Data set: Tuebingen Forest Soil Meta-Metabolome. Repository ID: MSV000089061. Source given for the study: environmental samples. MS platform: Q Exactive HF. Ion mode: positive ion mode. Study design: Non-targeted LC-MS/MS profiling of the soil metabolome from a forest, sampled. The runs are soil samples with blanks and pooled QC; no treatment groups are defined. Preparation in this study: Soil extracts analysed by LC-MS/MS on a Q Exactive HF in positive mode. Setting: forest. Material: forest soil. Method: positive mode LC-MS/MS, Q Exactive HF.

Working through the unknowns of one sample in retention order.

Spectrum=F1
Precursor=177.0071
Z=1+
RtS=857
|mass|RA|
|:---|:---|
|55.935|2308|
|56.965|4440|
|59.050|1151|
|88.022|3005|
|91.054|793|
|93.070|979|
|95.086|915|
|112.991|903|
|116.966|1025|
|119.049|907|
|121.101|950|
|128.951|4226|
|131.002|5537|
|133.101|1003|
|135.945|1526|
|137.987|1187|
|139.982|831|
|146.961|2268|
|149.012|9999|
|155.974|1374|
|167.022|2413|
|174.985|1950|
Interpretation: Precursor loses CO to 149.012, CH2O2 to 131.002.

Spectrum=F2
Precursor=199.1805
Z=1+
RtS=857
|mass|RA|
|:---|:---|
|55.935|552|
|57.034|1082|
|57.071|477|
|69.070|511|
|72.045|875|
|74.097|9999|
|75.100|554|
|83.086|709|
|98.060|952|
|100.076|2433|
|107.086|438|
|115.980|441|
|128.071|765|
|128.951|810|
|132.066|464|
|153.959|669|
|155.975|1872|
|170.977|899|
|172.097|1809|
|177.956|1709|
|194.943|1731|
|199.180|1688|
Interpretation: Ion C11H23N2O+, likely [M+H]+ of C11H22N2O; structure open. Class: Organic carbonic acids and derivatives. This scan alone may not settle the call.
Assigned peaks: m/z 199.180 C11H23N2O+ precursor; m/z 107.086 C8H11+ loss of C3H12N2O; m/z 100.076 C5H10NO+ loss of C6H13N; m/z 98.060 C5H8NO+; m/z 83.086 C6H11+; m/z 74.097 C4H12N+; m/z 72.045 C3H6NO+; m/z 69.070 C5H9+; m/z 57.071 C4H9+; m/z 57.034 C3H5O+
Chance of each structure for C11H22N2O [M+H]+: 3-cyclohexyl-1,1-diethylurea, CCN(CC)C(=O)NC1CCCCC1: 0.41; none of these: 0.59

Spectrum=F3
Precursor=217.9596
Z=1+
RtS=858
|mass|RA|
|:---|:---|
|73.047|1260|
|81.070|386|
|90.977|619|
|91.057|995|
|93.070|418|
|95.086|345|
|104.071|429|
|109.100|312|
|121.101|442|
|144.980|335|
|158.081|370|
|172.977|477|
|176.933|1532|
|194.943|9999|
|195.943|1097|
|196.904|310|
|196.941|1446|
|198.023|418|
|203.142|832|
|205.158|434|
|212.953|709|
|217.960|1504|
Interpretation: Reads as inorganic or metal-containing ion. This scan alone may not settle the call.

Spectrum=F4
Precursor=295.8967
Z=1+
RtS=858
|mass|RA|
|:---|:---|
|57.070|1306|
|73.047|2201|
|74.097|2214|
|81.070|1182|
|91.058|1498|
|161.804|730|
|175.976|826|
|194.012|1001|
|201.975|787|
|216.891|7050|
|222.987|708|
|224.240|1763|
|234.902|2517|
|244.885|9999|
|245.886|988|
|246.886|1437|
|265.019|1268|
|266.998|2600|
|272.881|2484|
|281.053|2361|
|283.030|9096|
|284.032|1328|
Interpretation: Reads as inorganic or metal-containing ion.

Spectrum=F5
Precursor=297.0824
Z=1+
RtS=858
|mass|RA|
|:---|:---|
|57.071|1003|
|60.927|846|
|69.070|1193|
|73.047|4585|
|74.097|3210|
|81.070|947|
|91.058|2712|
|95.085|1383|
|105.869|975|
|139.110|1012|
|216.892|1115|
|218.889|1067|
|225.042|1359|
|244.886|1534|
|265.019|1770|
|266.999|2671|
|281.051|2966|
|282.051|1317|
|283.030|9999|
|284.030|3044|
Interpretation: By mass alone: 95.085 C7H11+, 81.070 C6H9+, 74.097 C4H12N+, 69.070 C5H9+.

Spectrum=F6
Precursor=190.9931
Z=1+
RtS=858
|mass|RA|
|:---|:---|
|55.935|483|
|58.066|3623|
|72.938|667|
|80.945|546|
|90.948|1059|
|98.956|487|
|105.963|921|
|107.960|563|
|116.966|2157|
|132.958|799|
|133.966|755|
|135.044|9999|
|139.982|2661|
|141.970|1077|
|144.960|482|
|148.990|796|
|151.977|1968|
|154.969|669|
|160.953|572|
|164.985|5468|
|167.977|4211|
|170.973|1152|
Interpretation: Reads as inorganic or metal-containing ion.

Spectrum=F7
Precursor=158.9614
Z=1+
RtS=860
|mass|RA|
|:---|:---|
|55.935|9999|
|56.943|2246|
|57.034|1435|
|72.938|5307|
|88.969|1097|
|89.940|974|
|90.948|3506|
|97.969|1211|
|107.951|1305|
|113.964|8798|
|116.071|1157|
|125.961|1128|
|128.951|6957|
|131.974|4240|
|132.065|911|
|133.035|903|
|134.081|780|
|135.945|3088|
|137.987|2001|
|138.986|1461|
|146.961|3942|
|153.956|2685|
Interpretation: Reads as inorganic or metal-containing ion.

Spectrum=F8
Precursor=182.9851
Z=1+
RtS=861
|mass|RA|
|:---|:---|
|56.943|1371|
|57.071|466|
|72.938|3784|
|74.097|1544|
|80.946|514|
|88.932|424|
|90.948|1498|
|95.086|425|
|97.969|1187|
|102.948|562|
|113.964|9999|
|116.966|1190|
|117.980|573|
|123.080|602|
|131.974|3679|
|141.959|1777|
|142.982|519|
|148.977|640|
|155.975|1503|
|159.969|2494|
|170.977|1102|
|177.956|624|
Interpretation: Reads as inorganic or metal-containing ion.

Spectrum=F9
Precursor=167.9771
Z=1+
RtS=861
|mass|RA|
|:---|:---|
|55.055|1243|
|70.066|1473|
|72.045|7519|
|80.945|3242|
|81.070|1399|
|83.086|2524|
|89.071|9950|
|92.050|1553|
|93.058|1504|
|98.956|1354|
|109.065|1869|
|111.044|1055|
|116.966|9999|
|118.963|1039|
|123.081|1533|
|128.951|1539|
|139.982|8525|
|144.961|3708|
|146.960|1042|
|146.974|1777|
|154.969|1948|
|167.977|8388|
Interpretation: Precursor loses CO to 139.982.

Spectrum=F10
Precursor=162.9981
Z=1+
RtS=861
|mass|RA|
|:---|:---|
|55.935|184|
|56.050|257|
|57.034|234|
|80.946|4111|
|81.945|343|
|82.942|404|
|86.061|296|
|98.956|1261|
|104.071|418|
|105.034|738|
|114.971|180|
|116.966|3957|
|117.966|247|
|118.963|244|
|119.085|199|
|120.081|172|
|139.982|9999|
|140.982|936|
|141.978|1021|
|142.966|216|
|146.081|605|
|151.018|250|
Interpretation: Reads as inorganic or metal-containing ion.

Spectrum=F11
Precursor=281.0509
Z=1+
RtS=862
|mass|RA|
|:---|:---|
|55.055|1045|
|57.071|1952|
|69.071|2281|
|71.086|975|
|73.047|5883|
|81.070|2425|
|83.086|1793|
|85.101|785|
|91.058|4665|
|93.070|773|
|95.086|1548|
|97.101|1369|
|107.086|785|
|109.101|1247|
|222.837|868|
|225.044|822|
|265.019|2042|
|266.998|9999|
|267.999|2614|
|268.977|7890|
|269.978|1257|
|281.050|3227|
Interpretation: Probably not a sample metabolite as such: magnesium adduct ion, MgC8H16NO6Cl+.

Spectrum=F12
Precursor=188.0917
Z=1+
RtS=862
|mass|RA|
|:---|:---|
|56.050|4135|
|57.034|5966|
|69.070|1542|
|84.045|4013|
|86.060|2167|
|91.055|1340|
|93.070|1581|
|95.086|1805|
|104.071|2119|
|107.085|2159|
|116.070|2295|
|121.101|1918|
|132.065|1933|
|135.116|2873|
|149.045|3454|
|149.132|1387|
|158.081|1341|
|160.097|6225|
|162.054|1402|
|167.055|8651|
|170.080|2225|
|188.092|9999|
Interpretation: Tentative composition C8H14NO4+.
Assigned peaks: m/z 188.092 C8H14NO4+ precursor; m/z 160.097 C7H14NO3+ loss of CO; m/z 132.065 C5H10NO3+ loss of C3H4O; m/z 116.070 C5H10NO2+ loss of C3H4O2; m/z 104.071 C4H10NO2+ loss of C4H4O2; m/z 95.086 C7H11+ loss of CH3NO4; m/z 93.070 C7H9+ loss of CH5NO4; m/z 91.055 C7H7+ loss of CH7NO4; m/z 86.060 C4H8NO+; m/z 84.045 C4H6NO+; m/z 69.070 C5H9+; m/z 57.034 C3H5O+; m/z 56.050 C3H6N+

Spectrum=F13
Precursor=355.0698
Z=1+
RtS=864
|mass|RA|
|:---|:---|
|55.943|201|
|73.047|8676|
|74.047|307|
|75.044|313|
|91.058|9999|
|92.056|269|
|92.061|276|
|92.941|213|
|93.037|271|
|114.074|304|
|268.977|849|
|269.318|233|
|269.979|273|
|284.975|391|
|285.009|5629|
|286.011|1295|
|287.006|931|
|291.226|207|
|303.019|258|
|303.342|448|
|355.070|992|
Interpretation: Reads as siloxane background ion.

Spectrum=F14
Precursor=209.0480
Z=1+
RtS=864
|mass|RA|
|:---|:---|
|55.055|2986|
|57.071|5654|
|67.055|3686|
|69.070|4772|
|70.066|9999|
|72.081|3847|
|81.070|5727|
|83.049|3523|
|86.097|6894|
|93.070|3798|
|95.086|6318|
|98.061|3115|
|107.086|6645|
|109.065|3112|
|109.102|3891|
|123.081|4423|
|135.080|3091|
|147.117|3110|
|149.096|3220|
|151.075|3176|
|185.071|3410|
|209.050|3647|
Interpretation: Reads as siloxane background ion. This scan alone may not settle the call.

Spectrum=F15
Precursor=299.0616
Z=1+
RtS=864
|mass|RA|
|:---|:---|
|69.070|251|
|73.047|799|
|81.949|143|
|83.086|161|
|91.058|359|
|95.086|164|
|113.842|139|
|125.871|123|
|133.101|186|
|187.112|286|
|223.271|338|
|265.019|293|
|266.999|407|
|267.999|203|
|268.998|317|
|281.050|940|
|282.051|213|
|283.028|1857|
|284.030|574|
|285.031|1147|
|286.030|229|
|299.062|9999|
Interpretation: By mass alone: 83.086 C6H11+, 69.070 C5H9+.
